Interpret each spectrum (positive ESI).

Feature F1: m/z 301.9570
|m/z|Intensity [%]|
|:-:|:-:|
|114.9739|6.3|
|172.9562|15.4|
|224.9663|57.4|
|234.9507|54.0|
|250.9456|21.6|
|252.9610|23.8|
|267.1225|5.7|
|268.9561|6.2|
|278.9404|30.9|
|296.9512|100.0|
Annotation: Reads as inorganic or metal-containing ion. Confidence 0.65. Retention 42 s.

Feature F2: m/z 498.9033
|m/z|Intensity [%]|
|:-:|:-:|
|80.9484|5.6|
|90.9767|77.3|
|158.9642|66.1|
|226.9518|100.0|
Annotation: Likely salt cluster ion: C7H3O10F6Na6+. Confidence 0.96. Retention 36 s.

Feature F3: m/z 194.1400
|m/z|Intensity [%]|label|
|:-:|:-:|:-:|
|93.0700|18.3||
|110.0713|19.3|C5H8N3+ (loss of C4H8N2)|
|111.0916|21.2|C6H11N2+ (loss of C3H5N3)|
|112.0870|31.9|C5H10N3+ (loss of C4H6N2)|
|135.1169|100.0||
|136.0870|43.0|C7H10N3+ (loss of C2H6N2)|
|151.0980|17.0|C7H11N4+ (loss of C2H5N)|
|153.1136|20.3|C7H13N4+ (loss of C2H3N)|
|177.1139|35.1||
|194.1398|36.4|precursor|
Annotation: Ion C9H16N5+, likely [M+H]+ of C9H15N5; structure open. Confidence 0.71. Retention 469 s.

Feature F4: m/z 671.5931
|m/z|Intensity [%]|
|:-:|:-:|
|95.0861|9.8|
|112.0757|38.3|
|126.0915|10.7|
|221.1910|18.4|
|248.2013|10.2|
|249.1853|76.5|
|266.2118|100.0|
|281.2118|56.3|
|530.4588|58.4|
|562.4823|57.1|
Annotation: Small ions: 126.0915 C7H12NO+, 95.0861 C7H11+. Ranked ion formulas (unconfirmed): C39H79N2O6+ (71% of fragment height). Retention 389 s.

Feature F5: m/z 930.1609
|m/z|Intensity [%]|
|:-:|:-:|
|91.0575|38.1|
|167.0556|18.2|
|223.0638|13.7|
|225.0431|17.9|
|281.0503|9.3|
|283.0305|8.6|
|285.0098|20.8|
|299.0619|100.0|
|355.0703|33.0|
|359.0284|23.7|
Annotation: Reads as siloxane background ion. Confidence 0.95. Retention 434 s.

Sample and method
Instrument: Q Exactive
Study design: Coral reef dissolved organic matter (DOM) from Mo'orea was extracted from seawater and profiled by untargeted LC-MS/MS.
Run type: blank
Method: Q Exactive LC-MS/MS, PPL extract
Project: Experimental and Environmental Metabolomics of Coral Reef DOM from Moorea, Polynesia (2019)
